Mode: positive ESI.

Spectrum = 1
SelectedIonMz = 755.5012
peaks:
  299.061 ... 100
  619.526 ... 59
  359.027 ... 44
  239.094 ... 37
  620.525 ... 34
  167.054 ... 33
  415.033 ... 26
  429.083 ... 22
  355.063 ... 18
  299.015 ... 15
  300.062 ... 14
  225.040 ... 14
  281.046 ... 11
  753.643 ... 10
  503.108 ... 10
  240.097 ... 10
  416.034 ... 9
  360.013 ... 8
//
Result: Likely siloxane background ion. Retention time: 11.0 min.

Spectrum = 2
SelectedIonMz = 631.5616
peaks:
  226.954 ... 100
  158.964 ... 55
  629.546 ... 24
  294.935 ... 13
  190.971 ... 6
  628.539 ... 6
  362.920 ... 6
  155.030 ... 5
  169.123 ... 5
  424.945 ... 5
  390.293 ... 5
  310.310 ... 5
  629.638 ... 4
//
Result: Likely inorganic or metal-containing ion. Retention time: 11.2 min.

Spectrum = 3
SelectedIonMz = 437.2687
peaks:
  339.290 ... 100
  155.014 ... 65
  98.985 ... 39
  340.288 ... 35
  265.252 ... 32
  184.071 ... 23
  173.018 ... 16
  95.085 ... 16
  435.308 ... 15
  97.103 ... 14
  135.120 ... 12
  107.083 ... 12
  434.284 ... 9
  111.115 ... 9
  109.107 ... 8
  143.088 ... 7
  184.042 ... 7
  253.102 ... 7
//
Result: Best ion formula, uncertain: C26H38NaO4+. Another ion of the same compound would help confirm this. Retention time: 6.7 min.

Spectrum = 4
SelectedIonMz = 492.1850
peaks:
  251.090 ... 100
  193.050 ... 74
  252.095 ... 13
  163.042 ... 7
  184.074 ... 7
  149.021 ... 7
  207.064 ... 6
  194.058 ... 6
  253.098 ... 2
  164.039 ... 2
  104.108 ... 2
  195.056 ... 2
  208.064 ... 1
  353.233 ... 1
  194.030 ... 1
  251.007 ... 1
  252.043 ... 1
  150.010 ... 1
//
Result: Ion C24H30NO10+, likely [M+NH4]+ of C24H26O10; structure open. Retention time: 5.2 min.

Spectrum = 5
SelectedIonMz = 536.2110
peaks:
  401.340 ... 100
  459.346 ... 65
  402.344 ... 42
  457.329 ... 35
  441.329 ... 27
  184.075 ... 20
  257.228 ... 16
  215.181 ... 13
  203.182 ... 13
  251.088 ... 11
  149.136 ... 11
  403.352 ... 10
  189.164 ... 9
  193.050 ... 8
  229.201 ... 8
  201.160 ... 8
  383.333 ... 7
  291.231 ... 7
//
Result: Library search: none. Formula: undetermined. Retention time: 5.3 min.

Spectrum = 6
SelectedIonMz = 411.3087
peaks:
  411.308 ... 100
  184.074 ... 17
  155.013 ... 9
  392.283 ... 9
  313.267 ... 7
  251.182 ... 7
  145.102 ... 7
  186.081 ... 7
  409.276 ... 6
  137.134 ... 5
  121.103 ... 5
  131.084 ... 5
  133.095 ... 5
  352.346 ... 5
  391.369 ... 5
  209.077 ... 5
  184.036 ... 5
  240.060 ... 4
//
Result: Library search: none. Formula: undetermined. Fragments with one fitting formula: 145.102 C11H13+, 137.134 C10H17+, 121.103 C9H13+. Retention time: 7.5 min.

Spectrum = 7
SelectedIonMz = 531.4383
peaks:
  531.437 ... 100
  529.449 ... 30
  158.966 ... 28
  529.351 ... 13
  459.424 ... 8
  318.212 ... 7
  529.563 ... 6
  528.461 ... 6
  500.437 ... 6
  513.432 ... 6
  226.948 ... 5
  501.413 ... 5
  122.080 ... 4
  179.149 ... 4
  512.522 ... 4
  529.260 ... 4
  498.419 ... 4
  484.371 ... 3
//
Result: Ion formula C32H60NaO4+; adduct and structure open. This scan alone may not settle the call. Retention time: 9.5 min.

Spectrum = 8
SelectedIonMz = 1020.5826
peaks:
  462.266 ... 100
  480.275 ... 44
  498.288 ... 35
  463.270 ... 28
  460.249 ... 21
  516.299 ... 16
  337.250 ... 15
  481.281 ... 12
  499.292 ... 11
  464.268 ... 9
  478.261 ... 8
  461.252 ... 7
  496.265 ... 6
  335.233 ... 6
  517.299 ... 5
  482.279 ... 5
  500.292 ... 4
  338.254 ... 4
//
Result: [2M+NH4]+ of C25H43NO7S; probably CC(CC(=O)NCCS(=O)(=O)O)C1CCC2C3C(O)CC4CC(O)CCC4(C)C3CC(O)C12C or a near isomer. Another ion of the same compound would help confirm this. Retention time: 4.1 min.

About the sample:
Source given for the study: animalia
Instrument: maXis
Preparation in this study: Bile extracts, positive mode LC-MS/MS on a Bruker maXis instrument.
Material: bile
Method: positive mode LC-MS/MS, maXis
Study: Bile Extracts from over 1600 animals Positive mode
